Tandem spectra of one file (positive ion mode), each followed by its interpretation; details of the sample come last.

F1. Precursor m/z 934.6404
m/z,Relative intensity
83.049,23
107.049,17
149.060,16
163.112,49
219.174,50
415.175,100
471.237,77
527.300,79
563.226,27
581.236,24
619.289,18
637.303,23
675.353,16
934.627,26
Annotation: [M+NH4]+ of C56H84O10, probably CC(C)(C)c1cc(CCC(=O)OCC(CO)(COC(=O)CCc2cc(C(C)(C)C)c(O)c(C(C)(C)C)c2)COC(=O)CCc2cc(C(C)(C)C)c(O)c(C(C)(C)C)c2)cc(C(C)(C)C)c1O. Estimated probability 0.75. tR 9.6 min.
Peak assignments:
581.236 C32H37O10+
527.300 C31H43O7+
471.237 C27H35O7+
415.175 C23H27O7+
219.174 C15H23O+ (*Cc1cc(C(C)(C)C)c(O)c(C(C)(C)C)c1)
163.112 C11H15O+
149.060 C9H9O2+
107.049 C7H7O+ hydroxybenzyl
83.049 C5H7O+
Ranked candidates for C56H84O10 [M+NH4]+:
CC(C)(C)c1cc(CCC(=O)OCC(CO)(COC(=O)CCc2cc(C(C)(C)C)c(O)c(C(C)(C)C)c2)COC(=O)CCc2cc(C(C)(C)C)c(O)c(C(C)(C)C)c2)cc(C(C)(C)C)c1O, p=0.75
none of these, p=0.25

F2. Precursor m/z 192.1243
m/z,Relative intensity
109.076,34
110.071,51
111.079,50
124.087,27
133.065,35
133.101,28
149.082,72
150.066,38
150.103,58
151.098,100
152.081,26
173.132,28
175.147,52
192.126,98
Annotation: Tentative formulas, best first: C9H14N5+ (score 0.67, explains 55%). Under C9H14N5+: fragments: 151.098 C7H11N4+, 150.103 C8H12N3+, 149.082 C7H9N4+, 124.087 C6H10N3+, 110.071 C5H8N3+, 109.076 C6H9N2+. tR 9.7 min.

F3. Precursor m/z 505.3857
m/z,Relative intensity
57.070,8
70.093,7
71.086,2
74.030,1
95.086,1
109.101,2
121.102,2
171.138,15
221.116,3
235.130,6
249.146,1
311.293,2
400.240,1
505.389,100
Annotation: By mass alone: 171.138 C10H19O2+, 109.101 C8H13+, 95.086 C7H11+, 71.086 C5H11+, 57.070 C4H9+. tR 9.7 min.

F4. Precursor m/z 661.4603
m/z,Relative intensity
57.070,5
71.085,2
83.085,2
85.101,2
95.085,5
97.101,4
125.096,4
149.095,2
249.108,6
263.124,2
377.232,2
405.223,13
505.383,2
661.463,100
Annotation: By mass alone: 97.101 C7H13+, 95.085 C7H11+, 85.101 C6H13+, 83.085 C6H11+, 71.085 C5H11+, 57.070 C4H9+. tR 9.7 min.

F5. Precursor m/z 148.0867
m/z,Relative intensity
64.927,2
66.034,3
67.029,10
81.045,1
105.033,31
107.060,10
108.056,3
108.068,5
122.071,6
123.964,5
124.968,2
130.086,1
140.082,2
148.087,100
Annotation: Ion formula probably C8H10N3+. tR 9.7 min.

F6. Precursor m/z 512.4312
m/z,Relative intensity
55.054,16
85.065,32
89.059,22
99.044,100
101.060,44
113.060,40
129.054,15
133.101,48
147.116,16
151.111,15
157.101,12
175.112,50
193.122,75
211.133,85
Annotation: C30H58NO5+; most likely C30H54O5 as [M+NH4]+. No structure assigned. Estimated probability 0.77. tR 9.7 min.
Peak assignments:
211.133 C12H19O3+
193.122 C12H17O2+
175.112 C12H15O+
157.101 C12H13+
151.111 C10H15O+
147.116 C11H15+
133.101 C10H13+
129.054 C6H9O3+
113.060 C6H9O2+
101.060 C5H9O2+
99.044 C5H7O2+
85.065 C5H9O+
55.054 C4H7+

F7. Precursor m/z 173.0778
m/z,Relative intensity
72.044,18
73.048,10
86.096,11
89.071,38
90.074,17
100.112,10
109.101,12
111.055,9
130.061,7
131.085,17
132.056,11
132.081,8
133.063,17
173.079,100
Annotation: By mass alone: 111.055 C5H7N2O+. tR 9.7 min.

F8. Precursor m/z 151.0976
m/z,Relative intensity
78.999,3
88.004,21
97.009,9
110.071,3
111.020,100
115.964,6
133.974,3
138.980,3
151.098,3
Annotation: The ion is C7H11N4+. A better scan would help confirm this. Much of the strong signal is not assigned to this ion. tR 9.7 min.

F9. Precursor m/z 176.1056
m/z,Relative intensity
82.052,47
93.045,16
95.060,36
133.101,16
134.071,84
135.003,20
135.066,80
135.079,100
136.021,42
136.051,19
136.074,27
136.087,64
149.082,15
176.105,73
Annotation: Mass differences fit HNCO to 133.101. By mass alone: 149.082 C7H9N4+, 136.087 C7H10N3+, 135.066 C6H7N4+, 134.071 C7H8N3+, 133.101 C10H13+. tR 9.7 min.

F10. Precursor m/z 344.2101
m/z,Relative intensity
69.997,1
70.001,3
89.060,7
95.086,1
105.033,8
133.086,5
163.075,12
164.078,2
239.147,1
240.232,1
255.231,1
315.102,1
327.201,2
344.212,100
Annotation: By mass alone: 133.086 C6H13O3+, 95.086 C7H11+, 89.060 C4H9O2+. tR 9.7 min.

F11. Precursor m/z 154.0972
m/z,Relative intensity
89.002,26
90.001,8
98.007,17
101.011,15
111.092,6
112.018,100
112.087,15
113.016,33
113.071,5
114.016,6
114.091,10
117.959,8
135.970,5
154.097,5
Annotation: C7H12N3O+; most likely C7H11N3O as [M+H]+. No structure assigned. Much of the strong signal is not assigned to this ion. tR 9.8 min.

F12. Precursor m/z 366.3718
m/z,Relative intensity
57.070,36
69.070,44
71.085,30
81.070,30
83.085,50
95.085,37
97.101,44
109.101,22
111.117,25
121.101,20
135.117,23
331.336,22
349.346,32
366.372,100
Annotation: C24H48NO+; most likely C24H47NO as [M+H]+. No structure assigned. Class: Fatty Acyls. Estimated probability 0.95. tR 9.8 min.
Peak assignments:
366.372 C24H48NO+ precursor
349.346 C24H45O+ loss of NH3
331.336 C24H43+ loss of H2O + NH3
135.117 C10H15+
121.101 C9H13+
111.117 C8H15+
109.101 C8H13+
97.101 C7H13+
95.085 C7H11+
83.085 C6H11+
81.070 C6H9+
71.085 C5H11+
69.070 C5H9+
57.070 C4H9+

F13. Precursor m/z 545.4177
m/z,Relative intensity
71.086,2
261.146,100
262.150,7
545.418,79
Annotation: Ion formula probably C32H58NaO5+. Estimated probability 0.80. tR 9.8 min.
Peak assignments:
545.418 C32H58NaO5+ precursor
261.146 C14H22NaO3+

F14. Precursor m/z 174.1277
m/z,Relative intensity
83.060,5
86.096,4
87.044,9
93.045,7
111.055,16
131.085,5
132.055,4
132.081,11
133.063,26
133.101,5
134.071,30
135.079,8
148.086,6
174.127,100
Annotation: Ion formula probably C12H16N+. tR 9.8 min.

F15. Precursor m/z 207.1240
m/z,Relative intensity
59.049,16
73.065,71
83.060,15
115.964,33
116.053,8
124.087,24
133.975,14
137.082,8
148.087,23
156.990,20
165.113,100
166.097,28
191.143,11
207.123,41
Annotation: Ion formula probably C10H15N4O+. Estimated probability 0.81. tR 9.9 min.
Peak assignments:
207.123 C10H15N4O+ precursor
166.097 C8H12N3O+ loss of C2H3N
165.113 C8H13N4+ loss of C2H2O
148.087 C8H10N3+ loss of C2H5NO
137.082 C6H9N4+ loss of C4H6O
124.087 C6H10N3+ loss of C4H5NO
83.060 C4H7N2+ loss of C6H8N2O
73.065 C4H9O+ loss of C6H6N4
59.049 C3H7O+ loss of C7H8N4

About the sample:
MS platform: Q Exactive
Sample: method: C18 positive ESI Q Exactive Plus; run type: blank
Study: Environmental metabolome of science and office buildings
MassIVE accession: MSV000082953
